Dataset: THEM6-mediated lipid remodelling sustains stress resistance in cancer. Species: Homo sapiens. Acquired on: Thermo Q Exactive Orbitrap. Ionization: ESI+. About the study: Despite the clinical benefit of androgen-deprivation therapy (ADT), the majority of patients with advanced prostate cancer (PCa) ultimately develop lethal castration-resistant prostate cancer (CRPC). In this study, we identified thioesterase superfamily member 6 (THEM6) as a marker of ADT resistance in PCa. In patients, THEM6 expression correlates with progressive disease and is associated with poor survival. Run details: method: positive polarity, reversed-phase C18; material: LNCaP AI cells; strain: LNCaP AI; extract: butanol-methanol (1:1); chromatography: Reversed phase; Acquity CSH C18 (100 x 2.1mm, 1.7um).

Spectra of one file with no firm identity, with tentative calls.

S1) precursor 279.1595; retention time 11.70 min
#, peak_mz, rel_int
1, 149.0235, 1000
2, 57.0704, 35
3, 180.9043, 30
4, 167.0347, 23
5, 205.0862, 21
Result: [M+H]+ of C16H22O4; best candidate, uncertain: MEHP, CCCCC(CC)COC(=O)c1ccccc1C(=O)O. Likely class: Benzene and substituted derivatives. Estimated probability 0.65.
Candidates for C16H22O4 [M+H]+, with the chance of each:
  MEHP, CCCCC(CC)COC(=O)c1ccccc1C(=O)O 65%
  Octyl hydrogen phthalate, CCCCCCCCOC(=O)c1ccccc1C(=O)O 4%
  other 31%
Assigned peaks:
  149.0235 = C8H5O3+

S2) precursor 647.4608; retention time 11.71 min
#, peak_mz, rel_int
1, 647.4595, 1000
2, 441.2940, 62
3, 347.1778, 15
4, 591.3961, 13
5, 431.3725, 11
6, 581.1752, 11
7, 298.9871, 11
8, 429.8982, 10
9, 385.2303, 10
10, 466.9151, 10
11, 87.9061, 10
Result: [M+H]+ of C42H63O3P; best candidate, uncertain: Irgafos 168, CC(C)(C)c1ccc(OP(Oc2ccc(C(C)(C)C)cc2C(C)(C)C)Oc2ccc(C(C)(C)C)cc2C(C)(C)C)c(C(C)(C)C)c1. Likely class: Benzene and substituted derivatives. A better scan would help confirm this. Estimated probability 0.64.
Candidates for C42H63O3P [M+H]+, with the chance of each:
  Irgafos 168, CC(C)(C)c1ccc(OP(Oc2ccc(C(C)(C)C)cc2C(C)(C)C)Oc2ccc(C(C)(C)C)cc2C(C)(C)C)c(C(C)(C)C)c1 64%
  tris(2,6-ditert-butylphenyl) phosphite, CC(C)(C)c1cccc(C(C)(C)C)c1OP(Oc1c(C(C)(C)C)cccc1C(C)(C)C)Oc1c(C(C)(C)C)cccc1C(C)(C)C 3%
  other 33%
Assigned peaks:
  647.4595 = precursor
  591.3961 = C38H56O3P+ (loss of C4H8)
  347.1778 = C20H28O3P+

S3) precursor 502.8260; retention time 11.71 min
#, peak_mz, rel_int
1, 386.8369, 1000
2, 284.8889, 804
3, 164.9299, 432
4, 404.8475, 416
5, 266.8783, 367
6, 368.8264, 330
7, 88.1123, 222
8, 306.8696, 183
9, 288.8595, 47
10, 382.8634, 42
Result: Likely inorganic or metal-containing ion. Estimated probability 0.80.

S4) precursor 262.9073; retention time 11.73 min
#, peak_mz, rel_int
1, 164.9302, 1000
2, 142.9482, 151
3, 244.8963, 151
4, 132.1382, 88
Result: Likely inorganic or metal-containing ion. Estimated probability 0.80.

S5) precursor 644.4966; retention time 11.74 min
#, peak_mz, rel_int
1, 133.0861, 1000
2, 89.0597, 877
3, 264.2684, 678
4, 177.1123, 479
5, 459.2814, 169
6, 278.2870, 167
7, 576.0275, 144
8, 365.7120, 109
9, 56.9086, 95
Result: Ion formula probably C32H70NO11+. Likely class: Organooxygen compounds. A better scan would help confirm this. Estimated probability 0.86.
Assigned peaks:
  459.2814 = C20H43O11+
  264.2684 = C18H34N+
  177.1123 = C8H17O4+
  133.0861 = C6H13O3+
  89.0597 = C4H9O2+

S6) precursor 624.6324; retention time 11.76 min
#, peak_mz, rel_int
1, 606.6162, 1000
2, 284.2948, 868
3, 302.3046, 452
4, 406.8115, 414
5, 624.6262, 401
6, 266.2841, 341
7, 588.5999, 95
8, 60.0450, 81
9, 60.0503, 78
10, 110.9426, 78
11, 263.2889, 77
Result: Ion formula C40H82NO3+; adduct and structure open. Likely class: Sphingolipids. Estimated probability 0.95.
Assigned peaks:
  624.6262 = precursor
  302.3046 = C18H40NO2+
  284.2948 = C18H38NO+
  266.2841 = C18H36N+
  60.0450 = C2H6NO+

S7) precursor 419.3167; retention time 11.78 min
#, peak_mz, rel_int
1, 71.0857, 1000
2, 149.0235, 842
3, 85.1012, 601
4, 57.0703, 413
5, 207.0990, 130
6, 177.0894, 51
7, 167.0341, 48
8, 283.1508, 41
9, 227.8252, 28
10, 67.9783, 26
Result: Formula candidates: C26H43O4+ 0.79. The first would be C26H42O4 as [M+H]+. Assuming C26H43O4+: assigned ions: 167.0341 C8H7O4+, 149.0235 C8H5O3+, 85.1012 C6H13+, 71.0857 C5H11+, 57.0703 C4H9+. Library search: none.

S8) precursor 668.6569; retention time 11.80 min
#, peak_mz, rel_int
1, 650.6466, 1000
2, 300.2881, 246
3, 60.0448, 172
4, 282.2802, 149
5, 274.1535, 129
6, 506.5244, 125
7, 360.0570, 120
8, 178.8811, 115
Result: A weak lead: Cer 42:0;O3, C42H85NO4, [M+H]+. Estimated probability 0.52.
Assigned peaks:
  650.6466 = C42H84NO3+ (loss of H2O)
  282.2802 = C18H36NO+
  60.0448 = C2H6NO+

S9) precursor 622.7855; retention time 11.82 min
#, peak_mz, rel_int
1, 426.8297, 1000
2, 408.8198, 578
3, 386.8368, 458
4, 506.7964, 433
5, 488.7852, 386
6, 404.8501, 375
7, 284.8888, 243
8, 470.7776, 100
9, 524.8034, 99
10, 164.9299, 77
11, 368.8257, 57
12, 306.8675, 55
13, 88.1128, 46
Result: Likely inorganic or metal-containing ion. Estimated probability 0.80.

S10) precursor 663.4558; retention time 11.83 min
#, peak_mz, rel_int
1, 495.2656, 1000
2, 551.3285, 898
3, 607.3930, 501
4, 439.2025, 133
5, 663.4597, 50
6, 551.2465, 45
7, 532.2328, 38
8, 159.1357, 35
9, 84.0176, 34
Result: Likely Tris(2,4-di-tert-butylphenyl)phosphate, CC(C)(C)c1ccc(OP(=O)(Oc2ccc(C(C)(C)C)cc2C(C)(C)C)Oc2ccc(C(C)(C)C)cc2C(C)(C)C)c(C(C)(C)C)c1 (C42H63O4P, [M+H]+). Likely class: Organic phosphoric acids and derivatives. Estimated probability 0.80.
Candidates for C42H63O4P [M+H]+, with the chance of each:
  Tris(2,4-di-tert-butylphenyl)phosphate, CC(C)(C)c1ccc(OP(=O)(Oc2ccc(C(C)(C)C)cc2C(C)(C)C)Oc2ccc(C(C)(C)C)cc2C(C)(C)C)c(C(C)(C)C)c1 80%
  tris(3,5-ditert-butylphenyl) phosphate, CC(C)(C)c1cc(OP(=O)(Oc2cc(C(C)(C)C)cc(C(C)(C)C)c2)Oc2cc(C(C)(C)C)cc(C(C)(C)C)c2)cc(C(C)(C)C)c1 4%
  other 16%
Assigned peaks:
  663.4597 = precursor
  607.3930 = C38H56O4P+ (loss of C4H8)
  551.3285 = C34H48O4P+
  495.2656 = C30H40O4P+
  439.2025 = C26H32O4P+

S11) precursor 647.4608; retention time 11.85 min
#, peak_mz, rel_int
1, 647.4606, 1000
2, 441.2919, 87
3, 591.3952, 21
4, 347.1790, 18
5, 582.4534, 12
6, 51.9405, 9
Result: Likely Irgafos 168, CC(C)(C)c1ccc(OP(Oc2ccc(C(C)(C)C)cc2C(C)(C)C)Oc2ccc(C(C)(C)C)cc2C(C)(C)C)c(C(C)(C)C)c1 (C42H63O3P, [M+H]+). Likely class: Benzene and substituted derivatives. Estimated probability 0.70.
Candidates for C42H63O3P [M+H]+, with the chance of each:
  Irgafos 168, CC(C)(C)c1ccc(OP(Oc2ccc(C(C)(C)C)cc2C(C)(C)C)Oc2ccc(C(C)(C)C)cc2C(C)(C)C)c(C(C)(C)C)c1 70%
  tris(2,6-ditert-butylphenyl) phosphite, CC(C)(C)c1cccc(C(C)(C)C)c1OP(Oc1c(C(C)(C)C)cccc1C(C)(C)C)Oc1c(C(C)(C)C)cccc1C(C)(C)C 3%
  other 27%
Assigned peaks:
  647.4606 = precursor
  591.3952 = C38H56O3P+ (loss of C4H8)
  347.1790 = C27H23+

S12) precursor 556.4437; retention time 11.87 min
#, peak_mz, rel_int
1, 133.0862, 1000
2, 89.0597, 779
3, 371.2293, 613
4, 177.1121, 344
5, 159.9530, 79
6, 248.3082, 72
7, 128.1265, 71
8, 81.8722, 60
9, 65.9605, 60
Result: Likely Octaethylene glycol monododecyl ether, CCCCCCCCCCCCOCCOCCOCCOCCOCCOCCOCCOCCO or a close isomer (C28H58O9, [M+NH4]+). Likely class: Organooxygen compounds. Estimated probability 0.75.
Candidates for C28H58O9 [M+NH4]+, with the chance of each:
  Octaethylene glycol monododecyl ether, CCCCCCCCCCCCOCCOCCOCCOCCOCCOCCOCCOCCO 75%
  other 25%
Assigned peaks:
  371.2293 = C16H35O9+
  177.1121 = C8H17O4+
  133.0862 = C6H13O3+
  89.0597 = C4H9O2+

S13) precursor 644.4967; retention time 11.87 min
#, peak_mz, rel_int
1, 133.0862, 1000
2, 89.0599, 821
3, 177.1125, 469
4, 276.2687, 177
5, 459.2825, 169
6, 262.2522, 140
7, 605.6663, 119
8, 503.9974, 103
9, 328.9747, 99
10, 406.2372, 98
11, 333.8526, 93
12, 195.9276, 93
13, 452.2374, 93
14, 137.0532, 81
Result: C32H70NO11+; most likely C32H66O11 as [M+NH4]+. No structure assigned. Likely class: Organooxygen compounds. Estimated probability 0.85.
Candidates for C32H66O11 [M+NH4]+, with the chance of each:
  CCCCCCCCCCCCOCCOCCOCCOCCOCCOCCOCCOCCOCCOCCO 37%
  CC(C)CC(C)CC(CC(C)C)OCCOCCOCCOCCOCCOCCOCCOCCOCCOCCO 6%
  CCCCCCCCCCC(C)OCCOCCOCCOCCOCCOCCOCCOCCOCCOCCO (in silico) 4%
  other 53%
Assigned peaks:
  276.2687 = C19H34N+
  262.2522 = C18H32N+
  177.1125 = C8H17O4+
  133.0862 = C6H13O3+
  89.0599 = C4H9O2+

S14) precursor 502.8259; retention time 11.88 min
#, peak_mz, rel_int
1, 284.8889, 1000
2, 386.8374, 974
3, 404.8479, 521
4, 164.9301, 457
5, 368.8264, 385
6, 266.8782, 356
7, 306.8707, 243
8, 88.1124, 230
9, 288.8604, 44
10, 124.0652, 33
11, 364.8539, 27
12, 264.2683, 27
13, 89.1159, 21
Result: Likely inorganic or metal-containing ion. Estimated probability 0.80.

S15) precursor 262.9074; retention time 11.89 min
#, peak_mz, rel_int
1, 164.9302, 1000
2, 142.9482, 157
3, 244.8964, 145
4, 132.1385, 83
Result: Likely inorganic or metal-containing ion. Estimated probability 0.80.

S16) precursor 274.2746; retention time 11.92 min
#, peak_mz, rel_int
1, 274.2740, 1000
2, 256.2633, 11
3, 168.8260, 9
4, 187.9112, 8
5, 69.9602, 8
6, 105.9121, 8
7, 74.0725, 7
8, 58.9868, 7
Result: Ion formula probably C16H36NO2+.
